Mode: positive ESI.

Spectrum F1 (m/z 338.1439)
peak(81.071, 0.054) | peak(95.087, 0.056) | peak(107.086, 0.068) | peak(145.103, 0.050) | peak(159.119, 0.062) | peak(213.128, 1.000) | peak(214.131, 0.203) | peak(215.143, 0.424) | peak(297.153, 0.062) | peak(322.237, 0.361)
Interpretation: Best ion formula, uncertain: C12H21N5NaO5+. This spectrum alone may not be enough to confirm it. Much of the strong signal is not assigned to this ion. Elutes at 254 s.

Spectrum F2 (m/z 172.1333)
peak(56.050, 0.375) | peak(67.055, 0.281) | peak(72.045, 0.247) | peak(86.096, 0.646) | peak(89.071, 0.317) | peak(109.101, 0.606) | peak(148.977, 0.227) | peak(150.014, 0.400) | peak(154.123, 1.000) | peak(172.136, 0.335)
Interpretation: C9H18NO2+; most likely C9H17NO2 as [M+H]+. No structure assigned. Elutes at 135 s.
Peaks:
- 56.050 = C3H6N+
- 67.055 = C5H7+
- 72.045 = C3H6NO+
- 86.096 = C5H12N+ (C4H6O2 lost)
- 109.101 = C8H13+ (CH5NO2 lost)
- 154.123 = C9H16NO+ (H2O lost)
Structure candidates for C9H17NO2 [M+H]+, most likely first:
- gabapentin, NCC1(CC(=O)O)CCCCC1 0.34
- not listed 0.66

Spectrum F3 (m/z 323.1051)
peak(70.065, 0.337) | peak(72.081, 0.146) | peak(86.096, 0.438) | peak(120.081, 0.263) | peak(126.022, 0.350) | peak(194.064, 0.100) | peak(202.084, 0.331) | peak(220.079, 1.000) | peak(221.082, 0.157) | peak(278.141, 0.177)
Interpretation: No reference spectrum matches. Formula: undetermined. Fragments with one fitting formula: 120.081 C8H10N+, 86.096 C5H12N+, 72.081 C4H10N+, 70.065 C4H8N+. Often a marker: 120.081 (phenylalanine immonium), 86.096 (leucine or isoleucine immonium), 70.065 (proline immonium); isomers are possible. Elutes at 165 s.

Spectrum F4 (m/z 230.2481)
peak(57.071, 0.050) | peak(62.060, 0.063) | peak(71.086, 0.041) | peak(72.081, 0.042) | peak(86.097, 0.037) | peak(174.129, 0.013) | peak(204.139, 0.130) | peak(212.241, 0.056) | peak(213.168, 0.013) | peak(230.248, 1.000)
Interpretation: Best ion formula, uncertain: C14H32NO+. Elutes at 264 s.
Peaks:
- 57.071 = C4H9+
- 62.060 = C2H8NO+
- 71.086 = C5H11+
- 72.081 = C4H10N+
- 86.097 = C5H12N+
- 230.248 = C14H32NO+ (precursor)

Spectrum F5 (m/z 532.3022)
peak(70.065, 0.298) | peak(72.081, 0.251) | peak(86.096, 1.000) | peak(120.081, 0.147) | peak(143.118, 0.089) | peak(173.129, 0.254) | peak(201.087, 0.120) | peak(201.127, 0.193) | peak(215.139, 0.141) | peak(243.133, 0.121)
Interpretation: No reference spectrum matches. Ranked ion formulas (unconfirmed): C28H42N3O7+ 0.13. Fragments with one fitting formula: 120.081 C8H10N+, 86.096 C5H12N+, 72.081 C4H10N+, 70.065 C4H8N+. Often a marker: 86.096 (leucine or isoleucine immonium), 70.065 (proline immonium); isomers are possible. Elutes at 130 s.

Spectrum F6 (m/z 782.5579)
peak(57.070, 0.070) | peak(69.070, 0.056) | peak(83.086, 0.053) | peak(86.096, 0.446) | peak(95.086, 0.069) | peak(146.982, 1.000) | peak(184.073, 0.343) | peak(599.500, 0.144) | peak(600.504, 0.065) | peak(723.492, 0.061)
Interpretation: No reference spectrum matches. Formula: undetermined. Fragments with one fitting formula: 95.086 C7H11+, 86.096 C5H12N+, 83.086 C6H11+, 69.070 C5H9+, 57.070 C4H9+. Elutes at 363 s.

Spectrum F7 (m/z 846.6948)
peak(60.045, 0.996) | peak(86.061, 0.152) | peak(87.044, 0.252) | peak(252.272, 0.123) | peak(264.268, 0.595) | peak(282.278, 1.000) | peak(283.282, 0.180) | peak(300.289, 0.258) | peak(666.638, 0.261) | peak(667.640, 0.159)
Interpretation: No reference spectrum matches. Formula: undetermined. Fragments with one fitting formula: 87.044 C4H7O2+, 86.061 C4H8NO+, 60.045 C2H6NO+. Elutes at 353 s.

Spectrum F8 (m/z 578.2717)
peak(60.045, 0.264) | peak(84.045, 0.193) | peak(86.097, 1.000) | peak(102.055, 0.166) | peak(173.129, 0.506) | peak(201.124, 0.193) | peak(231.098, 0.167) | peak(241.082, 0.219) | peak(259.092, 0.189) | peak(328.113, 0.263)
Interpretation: C23H40N5O12+; most likely C23H39N5O12 as [M+H]+. No structure assigned. Elutes at 66 s.
Peaks:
- 60.045 = C2H6NO+
- 84.045 = C4H6NO+
- 86.097 = C5H12N+
- 102.055 = C4H8NO2+
- 173.129 = C8H17N2O2+
- 201.124 = C9H17N2O3+
- 231.098 = C9H15N2O5+
- 241.082 = C10H13N2O5+
- 259.092 = C10H15N2O6+
- 328.113 = C13H18N3O7+
Structure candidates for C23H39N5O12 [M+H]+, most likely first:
- CCC(C)C(NC(=O)C(CO)NC(=O)C(CCC(=O)O)NC(=O)C(N)CCC(=O)O)C(=O)NC(C(=O)O)C(C)O (in silico) 0.10
- not listed 0.90

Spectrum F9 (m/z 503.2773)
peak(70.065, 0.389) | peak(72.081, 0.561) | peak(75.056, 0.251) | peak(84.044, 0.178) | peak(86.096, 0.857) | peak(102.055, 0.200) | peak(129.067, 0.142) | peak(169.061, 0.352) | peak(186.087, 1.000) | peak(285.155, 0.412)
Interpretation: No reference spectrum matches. Formula: undetermined. Fragments with one fitting formula: 102.055 C4H8NO2+, 86.096 C5H12N+, 84.044 C4H6NO+, 75.056 C2H7N2O+, 72.081 C4H10N+, 70.065 C4H8N+. Often a marker: 86.096 (leucine or isoleucine immonium), 84.044 (glutamate or glutamine fragment), 70.065 (proline immonium); isomers are possible. Elutes at 78 s.

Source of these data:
Organism: Mus musculus
MS platform: Q-Exactive
Preparation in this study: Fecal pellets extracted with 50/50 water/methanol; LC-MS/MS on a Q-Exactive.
Latitude and longitude as deposited: 32.84 N, 117.26 W
Medium: high-fat diet
Material: feces
Extract: 50/50 water/methanol
Setting: On counter
Genotype: LDLR knockout
Dose: 6 weeks
Treatment: room air control
Cage: 7
Time: collection 3
Data set: Mouse Fecal Metabolites
